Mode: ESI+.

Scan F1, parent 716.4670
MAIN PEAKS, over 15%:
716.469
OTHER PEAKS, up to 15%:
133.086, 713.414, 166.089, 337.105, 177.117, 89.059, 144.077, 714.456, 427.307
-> Ion formula probably C34H70NO12S+. A better scan would help confirm this. tR 8.3 min.
Annotated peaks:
89.059 = C4H9O2+
133.086 = C6H13O3+
166.089 = C6H16NO2S+
716.469 = C34H70NO12S+ (precursor)

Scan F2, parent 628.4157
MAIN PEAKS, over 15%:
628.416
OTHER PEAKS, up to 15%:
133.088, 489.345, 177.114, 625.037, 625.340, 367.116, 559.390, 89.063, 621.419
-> Formula: undetermined. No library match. tR 8.4 min.

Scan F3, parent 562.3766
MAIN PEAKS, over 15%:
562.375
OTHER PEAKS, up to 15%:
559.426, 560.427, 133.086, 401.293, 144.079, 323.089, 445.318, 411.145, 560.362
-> Formula: undetermined. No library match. tR 8.4 min.

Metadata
Source: Homo sapiens
Instrument: maXis
Preparation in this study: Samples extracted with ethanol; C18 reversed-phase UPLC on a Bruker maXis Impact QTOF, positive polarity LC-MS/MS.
Method: C18 RP-UPLC maXis Impact positive mode
Clinical group: healthy late preterm infant
Material: skin swab
Accession: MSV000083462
